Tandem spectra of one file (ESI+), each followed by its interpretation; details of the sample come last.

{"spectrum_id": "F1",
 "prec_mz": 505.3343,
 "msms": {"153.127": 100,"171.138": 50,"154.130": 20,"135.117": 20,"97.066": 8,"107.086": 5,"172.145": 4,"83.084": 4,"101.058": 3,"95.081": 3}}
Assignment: Likely Rha-C10-C10, CCCCCCCC(CC(=O)O)OC(=O)CC(CCCCCCC)OC1OC(C)C(O)C(O)C1O or a close isomer (C26H48O9, [M+H]+). Class: Fatty Acyls. (p = 0.77). RT = 5.3 min.
Peak assignments: 171.138 C10H19O2+; 153.127 C10H17O+; 135.117 C10H15+; 107.086 C8H11+; 97.066 C6H9O+; 83.084 C6H11+
Ranked candidates for C26H48O9 [M+H]+: 77% Rha-C10-C10, CCCCCCCC(CC(=O)O)OC(=O)CC(CCCCCCC)OC1OC(C)C(O)C(O)C1O; 23% something else

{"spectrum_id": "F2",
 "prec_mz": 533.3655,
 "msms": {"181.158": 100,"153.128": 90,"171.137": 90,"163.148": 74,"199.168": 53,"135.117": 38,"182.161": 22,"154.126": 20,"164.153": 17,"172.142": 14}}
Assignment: [M+H]+ of C28H52O9; a weak lead is CCCCCCCCCC(CC(=O)OC(CCCCCCC)CC(=O)O)OC1OC(C)C(O)C(O)C1O or something close to it. Class: Fatty Acyls. (p = 0.52). RT = 5.8 min.
Peak assignments: 199.168 C12H23O2+; 181.158 C12H21O+; 171.137 C10H19O2+; 163.148 C12H19+; 153.128 C10H17O+; 135.117 C10H15+
Ranked candidates for C28H52O9 [M+H]+: 26% CCCCCCCCCC(CC(=O)OC(CCCCCCC)CC(=O)O)OC1OC(C)C(O)C(O)C1O; 18% CCCCCCCCCC(CC(=O)O)OC(=O)CC(CCCCCCC)OC1OC(C)C(O)C(O)C1O; 56% something else

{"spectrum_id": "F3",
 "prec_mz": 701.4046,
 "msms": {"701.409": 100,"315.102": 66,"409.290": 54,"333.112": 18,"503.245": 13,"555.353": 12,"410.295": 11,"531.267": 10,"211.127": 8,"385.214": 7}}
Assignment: [M+Na]+ of C34H62O13; a weak lead is CCCCCCCCCC(CC(=O)O)OC(=O)CC(CCCCCCC)OC1OC(C)C(O)C(O)C1OC1OC(C)C(O)C(O)C1O or something close to it. Class: Fatty Acyls. (p = 0.52). RT = 5.4 min.
Ranked candidates for C34H62O13 [M+Na]+: 38% CCCCCCCCCC(CC(=O)O)OC(=O)CC(CCCCCCC)OC1OC(C)C(O)C(O)C1OC1OC(C)C(O)C(O)C1O; 62% something else

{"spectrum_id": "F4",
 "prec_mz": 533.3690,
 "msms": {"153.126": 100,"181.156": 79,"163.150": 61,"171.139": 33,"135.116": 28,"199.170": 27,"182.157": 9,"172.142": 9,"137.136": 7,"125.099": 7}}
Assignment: [M+H]+ of C28H52O9; a weak lead is CCCCCCCCCC(CC(=O)OC(CCCCCCC)CC(=O)O)OC1OC(C)C(O)C(O)C1O or something close to it. Class: Fatty Acyls. (p = 0.52). RT = 5.7 min.
Peak assignments: 199.170 C12H23O2+; 171.139 C10H19O2+; 163.150 C12H19+; 153.126 C10H17O+; 135.116 C10H15+
Ranked candidates for C28H52O9 [M+H]+: 26% CCCCCCCCCC(CC(=O)OC(CCCCCCC)CC(=O)O)OC1OC(C)C(O)C(O)C1O; 18% CCCCCCCCCC(CC(=O)O)OC(=O)CC(CCCCCCC)OC1OC(C)C(O)C(O)C1O; 56% something else

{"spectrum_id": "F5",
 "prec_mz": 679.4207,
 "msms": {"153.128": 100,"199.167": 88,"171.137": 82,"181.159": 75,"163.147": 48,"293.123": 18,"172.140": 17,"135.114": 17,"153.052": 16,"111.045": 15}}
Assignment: [M+H]+ of C34H62O13; a weak lead is CCCCCCCCCC(CC(=O)OC(CCCCCCC)CC(=O)O)OC1OC(C)C(O)C(O)C1OC1OC(C)C(O)C(O)C1O or something close to it. Class: Fatty Acyls. (p = 0.52). RT = 5.4 min.
Peak assignments: 293.123 C12H21O8+; 199.167 C12H23O2+; 181.159 C12H21O+; 171.137 C10H19O2+; 163.147 C12H19+; 153.128 C10H17O+; 111.045 C6H7O2+
Ranked candidates for C34H62O13 [M+H]+: 18% CCCCCCCCCC(CC(=O)OC(CCCCCCC)CC(=O)O)OC1OC(C)C(O)C(O)C1OC1OC(C)C(O)C(O)C1O; 14% CCCCCCCCCC(CC(=O)O)OC(=O)CC(CCCCCCC)OC1OC(C)C(O)C(O)C1OC1OC(C)C(O)C(O)C1O; 68% something else

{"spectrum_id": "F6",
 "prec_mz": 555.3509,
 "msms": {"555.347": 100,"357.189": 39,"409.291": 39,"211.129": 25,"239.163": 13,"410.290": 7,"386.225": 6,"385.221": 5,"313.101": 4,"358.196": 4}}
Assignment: [M+Na]+ of C28H52O9; a weak lead is CCCCCCCCCC(CC(=O)O)OC(=O)CC(CCCCCCC)OC1OC(C)C(O)C(O)C1O or something close to it. Class: Fatty Acyls. (p = 0.52). RT = 5.7 min.
Peak assignments: 555.347 C28H52NaO9+ (precursor); 409.291 C22H42NaO5+; 211.129 C10H20NaO3+
Ranked candidates for C28H52O9 [M+Na]+: 40% CCCCCCCCCC(CC(=O)O)OC(=O)CC(CCCCCCC)OC1OC(C)C(O)C(O)C1O; 15% CCCCCCCCCC(CC(=O)OC(CCCCCCC)CC(=O)O)OC1OC(C)C(O)C(O)C1O; 45% something else

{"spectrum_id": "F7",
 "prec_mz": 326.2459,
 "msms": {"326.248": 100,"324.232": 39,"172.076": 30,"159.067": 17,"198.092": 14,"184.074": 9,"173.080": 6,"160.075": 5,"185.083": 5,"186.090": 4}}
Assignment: Ion C22H32NO+, likely [M+H]+ of C22H31NO; structure open. Class: Quinolines and derivatives. (p = 0.98). RT = 5.3 min.
Peak assignments: 326.248 C22H32NO+ (precursor); 198.092 C13H12NO+; 186.090 C12H12NO+; 184.074 C12H10NO+; 172.076 C11H10NO+; 160.075 C10H10NO+
Ranked candidates for C22H31NO [M+H]+: 30% 2-[(E)-tridec-4-enyl]-1H-quinolin-4-one, CCCCCCCCC=CCCCc1cc(=O)c2ccccc2[nH]1; 8% 3-[(E)-dodec-1-enyl]-2-methyl-1H-quinolin-4-one, CCCCCCCCCCC=Cc1c(C)[nH]c2ccccc2c1=O; 62% something else

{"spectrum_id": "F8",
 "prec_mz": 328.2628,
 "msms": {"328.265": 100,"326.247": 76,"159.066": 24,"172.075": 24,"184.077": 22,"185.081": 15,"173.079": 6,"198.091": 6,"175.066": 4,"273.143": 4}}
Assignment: Best ion formula, uncertain: C22H34NO+. A better scan would help confirm this. RT = 5.8 min

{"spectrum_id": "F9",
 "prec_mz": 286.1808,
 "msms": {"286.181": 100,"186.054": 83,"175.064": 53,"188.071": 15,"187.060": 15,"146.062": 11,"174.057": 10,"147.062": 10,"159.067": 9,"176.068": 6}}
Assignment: Likely calcium adduct ion: CaC15H29NNa+. (p = 0.79). RT = 5.9 min

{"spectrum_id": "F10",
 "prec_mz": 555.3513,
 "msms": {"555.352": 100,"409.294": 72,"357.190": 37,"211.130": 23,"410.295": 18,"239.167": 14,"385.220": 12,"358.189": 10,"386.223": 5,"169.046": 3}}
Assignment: [M+Na]+ of C28H52O9; a weak lead is CCCCCCCCCC(CC(=O)O)OC(=O)CC(CCCCCCC)OC1OC(C)C(O)C(O)C1O or something close to it. Class: Fatty Acyls. (p = 0.52). RT = 5.7 min.
Peak assignments: 555.352 C28H52NaO9+ (precursor); 239.167 C14H23O3+; 211.130 C10H20NaO3+; 169.046 C6H10NaO4+
Ranked candidates for C28H52O9 [M+Na]+: 40% CCCCCCCCCC(CC(=O)O)OC(=O)CC(CCCCCCC)OC1OC(C)C(O)C(O)C1O; 15% CCCCCCCCCC(CC(=O)OC(CCCCCCC)CC(=O)O)OC1OC(C)C(O)C(O)C1O; 45% something else

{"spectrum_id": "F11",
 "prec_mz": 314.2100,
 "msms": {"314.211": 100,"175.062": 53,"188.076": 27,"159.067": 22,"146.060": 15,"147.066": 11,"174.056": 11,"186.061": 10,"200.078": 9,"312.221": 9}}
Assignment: Ion C20H28NO2+, likely [M+H]+ of C20H27NO2; structure open. RT = 5.5 min

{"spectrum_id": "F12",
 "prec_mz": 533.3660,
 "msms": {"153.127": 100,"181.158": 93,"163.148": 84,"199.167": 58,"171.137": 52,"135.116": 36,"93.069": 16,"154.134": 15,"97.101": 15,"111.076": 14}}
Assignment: [M+H]+ of C28H52O9; a weak lead is CCCCCCCCCC(CC(=O)OC(CCCCCCC)CC(=O)O)OC1OC(C)C(O)C(O)C1O or something close to it. Class: Fatty Acyls. (p = 0.52). RT = 5.7 min.
Peak assignments: 199.167 C12H23O2+; 181.158 C12H21O+; 171.137 C10H19O2+; 163.148 C12H19+; 153.127 C10H17O+; 135.116 C10H15+; 97.101 C7H13+; 93.069 C7H9+
Ranked candidates for C28H52O9 [M+H]+: 26% CCCCCCCCCC(CC(=O)OC(CCCCCCC)CC(=O)O)OC1OC(C)C(O)C(O)C1O; 18% CCCCCCCCCC(CC(=O)O)OC(=O)CC(CCCCCCC)OC1OC(C)C(O)C(O)C1O; 56% something else

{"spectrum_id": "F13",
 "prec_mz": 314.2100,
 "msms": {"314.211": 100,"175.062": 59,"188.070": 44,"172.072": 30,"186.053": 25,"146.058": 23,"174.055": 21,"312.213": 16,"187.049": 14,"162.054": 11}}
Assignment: Ion C20H28NO2+, likely [M+H]+ of C20H27NO2; structure open. (p = 0.82). RT = 5.5 min.
Peak assignments: 314.211 C20H28NO2+ (precursor); 188.070 C11H10NO2+; 186.053 C11H8NO2+; 174.055 C10H8NO2+; 162.054 C9H8NO2+
Ranked candidates for C20H27NO2 [M+H]+: 20% 1-methoxy-3-methyl-2-[(E)-non-2-enyl]quinolin-4-one, CCCCCCC=CCc1c(C)c(=O)c2ccccc2n1OC; 16% 1-hydroxy-2-[(Z)-undec-4-enyl]quinolin-4-one, CCCCCCC=CCCCc1cc(=O)c2ccccc2n1O; 64% something else

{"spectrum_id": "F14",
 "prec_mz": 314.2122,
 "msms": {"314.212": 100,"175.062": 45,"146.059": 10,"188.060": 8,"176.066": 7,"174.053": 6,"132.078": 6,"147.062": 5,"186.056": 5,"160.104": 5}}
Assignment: Ion C20H28NO2+, likely [M+H]+ of C20H27NO2; structure open. (p = 0.79). RT = 5.7 min.
Peak assignments: 186.056 C11H8NO2+; 174.053 C10H8NO2+; 146.059 C9H8NO+
Ranked candidates for C20H27NO2 [M+H]+: 15% 1-hydroxy-2-[(Z)-undec-4-enyl]quinolin-4-one, CCCCCCC=CCCCc1cc(=O)c2ccccc2n1O; 7% 2-((Z)-undec-4'-enyl)-4-hydroxyquinoline N-oxide, CCCCCCC=CCCCc1cc(O)c2ccccc2[n+]1[O-]; 78% something else

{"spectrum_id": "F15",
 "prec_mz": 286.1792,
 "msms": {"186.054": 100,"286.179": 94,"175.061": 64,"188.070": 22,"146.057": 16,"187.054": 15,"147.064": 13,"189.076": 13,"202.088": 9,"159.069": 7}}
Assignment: Likely calcium adduct ion: CaC15H29NNa+. (p = 0.79). RT = 5.8 min

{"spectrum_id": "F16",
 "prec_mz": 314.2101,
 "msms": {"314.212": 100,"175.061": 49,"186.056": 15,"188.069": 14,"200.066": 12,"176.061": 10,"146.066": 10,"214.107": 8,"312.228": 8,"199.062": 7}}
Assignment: Ion C20H28NO2+, likely [M+H]+ of C20H27NO2; structure open. Class: Quinolines and derivatives. (p = 0.74). RT = 5.5 min.
Peak assignments: 314.212 C20H28NO2+ (precursor); 188.069 C11H10NO2+; 186.056 C11H8NO2+
Ranked candidates for C20H27NO2 [M+H]+: 13% 1-hydroxy-2-[(Z)-undec-4-enyl]quinolin-4-one, CCCCCCC=CCCCc1cc(=O)c2ccccc2n1O; 8% 1-methoxy-3-methyl-2-[(E)-non-2-enyl]quinolin-4-one, CCCCCCC=CCc1c(C)c(=O)c2ccccc2n1OC; 79% something else

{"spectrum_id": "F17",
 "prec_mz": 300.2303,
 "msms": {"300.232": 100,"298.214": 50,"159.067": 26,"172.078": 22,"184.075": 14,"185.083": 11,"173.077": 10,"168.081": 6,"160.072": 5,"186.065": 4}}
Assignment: The ion is C20H30NO+. RT = 5.2 min

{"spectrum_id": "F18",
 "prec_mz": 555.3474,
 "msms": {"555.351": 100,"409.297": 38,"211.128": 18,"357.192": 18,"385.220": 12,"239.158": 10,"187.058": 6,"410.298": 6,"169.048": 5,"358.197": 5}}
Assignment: [M+Na]+ of C28H52O9; a weak lead is CCCCCCCCCC(CC(=O)O)OC(=O)CC(CCCCCCC)OC1OC(C)C(O)C(O)C1O or something close to it. Class: Fatty Acyls. (p = 0.51). RT = 5.7 min.
Peak assignments: 555.351 C28H52NaO9+ (precursor); 409.297 C24H41O5+; 211.128 C10H20NaO3+
Ranked candidates for C28H52O9 [M+Na]+: 40% CCCCCCCCCC(CC(=O)O)OC(=O)CC(CCCCCCC)OC1OC(C)C(O)C(O)C1O; 15% CCCCCCCCCC(CC(=O)OC(CCCCCCC)CC(=O)O)OC1OC(C)C(O)C(O)C1O; 45% something else

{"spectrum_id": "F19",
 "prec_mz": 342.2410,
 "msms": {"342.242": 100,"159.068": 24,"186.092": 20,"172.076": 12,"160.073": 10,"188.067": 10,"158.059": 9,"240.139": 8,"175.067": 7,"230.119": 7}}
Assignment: Best ion formula, uncertain: C22H32NO2+. (p = 0.87). RT = 5.6 min.
Peak assignments: 342.242 C22H32NO2+ (precursor); 240.139 C16H18NO+; 230.119 C14H16NO2+; 186.092 C12H12NO+; 172.076 C11H10NO+; 158.059 C10H8NO+

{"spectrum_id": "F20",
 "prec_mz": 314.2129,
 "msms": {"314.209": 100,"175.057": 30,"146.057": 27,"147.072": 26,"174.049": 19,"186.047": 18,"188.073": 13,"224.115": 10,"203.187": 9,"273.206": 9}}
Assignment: Best ion formula, uncertain: C20H28NO2+. A better scan would help confirm this. Some main peaks are unassigned, so the spectrum may be mixed. RT = 6.2 min

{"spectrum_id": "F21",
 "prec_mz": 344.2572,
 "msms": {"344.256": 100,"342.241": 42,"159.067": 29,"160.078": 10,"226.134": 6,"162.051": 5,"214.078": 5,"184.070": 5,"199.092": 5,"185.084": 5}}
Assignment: Best ion formula, uncertain: C22H34NO2+. A better scan would help confirm this. RT = 5.9 min

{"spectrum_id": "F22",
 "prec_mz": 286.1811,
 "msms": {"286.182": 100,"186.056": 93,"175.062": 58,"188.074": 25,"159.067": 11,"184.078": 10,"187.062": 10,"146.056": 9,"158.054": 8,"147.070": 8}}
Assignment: Likely calcium adduct ion: CaC15H29NNa+. (p = 0.79). RT = 5.8 min

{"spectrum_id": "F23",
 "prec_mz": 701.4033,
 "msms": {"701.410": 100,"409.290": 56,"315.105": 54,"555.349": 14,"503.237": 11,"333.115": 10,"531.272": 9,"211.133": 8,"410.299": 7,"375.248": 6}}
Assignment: [M+Na]+ of C34H62O13; a weak lead is CCCCCCCCCC(CC(=O)O)OC(=O)CC(CCCCCCC)OC1OC(C)C(O)C(O)C1OC1OC(C)C(O)C(O)C1O or something close to it. Class: Fatty Acyls. A better scan would help confirm this. (p = 0.52). RT = 5.4 min.
Peak assignments: 701.410 C34H62NaO13+ (precursor); 555.349 C28H52NaO9+; 531.272 C24H44NaO11+; 375.248 C21H36NaO4+
Ranked candidates for C34H62O13 [M+Na]+: 34% CCCCCCCCCC(CC(=O)O)OC(=O)CC(CCCCCCC)OC1OC(C)C(O)C(O)C1OC1OC(C)C(O)C(O)C1O; 66% something else

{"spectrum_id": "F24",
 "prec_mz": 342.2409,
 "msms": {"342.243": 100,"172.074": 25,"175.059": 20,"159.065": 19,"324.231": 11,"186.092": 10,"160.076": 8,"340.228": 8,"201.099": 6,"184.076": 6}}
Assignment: Ion C22H32NO2+, likely [M+H]+ of C22H31NO2; structure open. RT = 5.5 min

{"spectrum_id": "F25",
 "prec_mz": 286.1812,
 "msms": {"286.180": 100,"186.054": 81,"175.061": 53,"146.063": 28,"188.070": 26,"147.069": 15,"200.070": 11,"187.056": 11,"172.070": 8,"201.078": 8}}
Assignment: Likely calcium adduct ion: CaC15H29NNa+. (p = 0.79). RT = 6.2 min

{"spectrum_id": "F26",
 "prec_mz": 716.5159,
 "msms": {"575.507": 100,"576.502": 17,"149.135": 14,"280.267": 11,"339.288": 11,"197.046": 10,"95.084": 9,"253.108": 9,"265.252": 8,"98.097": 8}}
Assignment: Best ion formula, uncertain: C39H75NO8P+. Class: Glycerophospholipids. (p = 0.90). RT = 6.1 min.
Peak assignments: 576.502 C36H66NO4+; 575.507 C37H67O4+; 339.288 C21H39O3+; 265.252 C18H33O+; 253.108 C13H17O5+; 197.046 C9H9O5+; 98.097 C6H12N+; 95.084 C7H11+

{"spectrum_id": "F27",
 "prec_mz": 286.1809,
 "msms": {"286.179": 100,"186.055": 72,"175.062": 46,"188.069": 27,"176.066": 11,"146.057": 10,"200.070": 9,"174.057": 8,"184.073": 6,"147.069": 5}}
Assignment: Likely calcium adduct ion: CaC15H29NNa+. (p = 0.79). RT = 5.7 min

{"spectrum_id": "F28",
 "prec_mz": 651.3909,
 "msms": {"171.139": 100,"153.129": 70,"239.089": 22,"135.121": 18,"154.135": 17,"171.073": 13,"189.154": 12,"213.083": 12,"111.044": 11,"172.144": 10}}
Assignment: [M+H]+ of C32H58O13; a weak lead is Rha-Rha-C10-C10, CCCCCCCC(CC(=O)O)OC(=O)CC(CCCCCCC)OC1OC(C)C(O)C(O)C1OC1OC(C)C(O)C(O)C1O or something close to it. (p = 0.57). RT = 5.3 min.
Peak assignments: 239.089 C12H15O5+; 171.139 C10H19O2+; 153.129 C10H17O+; 111.044 C6H7O2+
Ranked candidates for C32H58O13 [M+H]+: 57% Rha-Rha-C10-C10, CCCCCCCC(CC(=O)O)OC(=O)CC(CCCCCCC)OC1OC(C)C(O)C(O)C1OC1OC(C)C(O)C(O)C1O; 12% CCCCCCCC(CC(=O)O)OC(=O)CC(CCCCCCC)OC1OC(C)C(O)C(OC2OC(C)C(O)C(O)C2O)C1O; 31% something else

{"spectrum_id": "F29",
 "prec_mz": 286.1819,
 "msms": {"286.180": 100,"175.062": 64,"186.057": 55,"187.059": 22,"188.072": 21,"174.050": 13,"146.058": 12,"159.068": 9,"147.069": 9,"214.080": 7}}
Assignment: Likely calcium adduct ion: CaC15H29NNa+. (p = 0.79). RT = 6.2 min

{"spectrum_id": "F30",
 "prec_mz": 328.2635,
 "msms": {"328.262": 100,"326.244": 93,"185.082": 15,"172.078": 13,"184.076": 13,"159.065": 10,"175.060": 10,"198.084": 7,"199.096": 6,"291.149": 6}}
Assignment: Best ion formula, uncertain: C22H34NO+. A better scan would help confirm this. Some main peaks are unassigned, so the spectrum may be mixed. RT = 5.7 min

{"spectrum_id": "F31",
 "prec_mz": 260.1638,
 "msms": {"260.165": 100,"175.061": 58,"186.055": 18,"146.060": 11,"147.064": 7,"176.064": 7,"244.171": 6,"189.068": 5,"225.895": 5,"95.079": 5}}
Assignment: Ion C16H22NO2+, likely [M+H]+ of C16H21NO2; structure open. (p = 0.75). RT = 5.8 min.
Peak assignments: 260.165 C16H22NO2+ (precursor); 146.060 C9H8NO+
Ranked candidates for C16H21NO2 [M+H]+: 37% 2-heptyl-3-hydroxy-4(1H)-Quinolone, CCCCCCCc1nc2ccccc2c(O)c1O; 63% something else

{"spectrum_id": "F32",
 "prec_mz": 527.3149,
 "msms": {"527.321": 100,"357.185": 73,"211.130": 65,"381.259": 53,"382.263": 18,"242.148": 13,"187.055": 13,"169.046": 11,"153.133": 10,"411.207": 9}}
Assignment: [M+Na]+ of C26H48O9; a weak lead is Rha-C10-C10, CCCCCCCC(CC(=O)O)OC(=O)CC(CCCCCCC)OC1OC(C)C(O)C(O)C1O or something close to it. (p = 0.52). RT = 5.3 min.
Peak assignments: 527.321 C26H48NaO9+ (precursor); 381.259 C20H38NaO5+; 357.185 C16H30NaO7+; 169.046 C6H10NaO4+
Ranked candidates for C26H48O9 [M+Na]+: 52% Rha-C10-C10, CCCCCCCC(CC(=O)O)OC(=O)CC(CCCCCCC)OC1OC(C)C(O)C(O)C1O; 48% something else

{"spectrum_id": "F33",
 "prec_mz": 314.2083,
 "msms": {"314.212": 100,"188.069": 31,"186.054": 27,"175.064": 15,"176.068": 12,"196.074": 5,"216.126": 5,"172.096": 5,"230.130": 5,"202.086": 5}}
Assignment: Best ion formula, uncertain: C20H28NO2+. (p = 0.62). RT = 5.6 min.
Peak assignments: 314.212 C20H28NO2+ (precursor); 202.086 C12H12NO2+; 188.069 C11H10NO2+; 186.054 C11H8NO2+
Ranked candidates for C20H27NO2 [M+H]+: 16% 1-hydroxy-2-[(Z)-undec-4-enyl]quinolin-4-one, CCCCCCC=CCCCc1cc(=O)c2ccccc2n1O; 84% something else

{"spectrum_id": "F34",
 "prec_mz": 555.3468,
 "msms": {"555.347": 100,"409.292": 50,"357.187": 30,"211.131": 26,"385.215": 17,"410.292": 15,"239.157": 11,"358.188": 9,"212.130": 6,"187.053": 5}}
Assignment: [M+Na]+ of C28H52O9; a weak lead is CCCCCCCCCC(CC(=O)O)OC(=O)CC(CCCCCCC)OC1OC(C)C(O)C(O)C1O or something close to it. Class: Fatty Acyls. (p = 0.51). RT = 5.8 min.
Peak assignments: 555.347 C28H52NaO9+ (precursor); 409.292 C22H42NaO5+
Ranked candidates for C28H52O9 [M+Na]+: 33% CCCCCCCCCC(CC(=O)O)OC(=O)CC(CCCCCCC)OC1OC(C)C(O)C(O)C1O; 13% CCCCCCCCCC(CC(=O)OC(CCCCCCC)CC(=O)O)OC1OC(C)C(O)C(O)C1O; 54% something else

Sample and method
Species: Pseudomonas aeruginosa
Acquired on: microTOF LC
Extract: ethyl acetate/methanol
Strain: PA14
Genotype: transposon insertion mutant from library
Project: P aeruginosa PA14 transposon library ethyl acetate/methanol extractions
Tags: proteomics
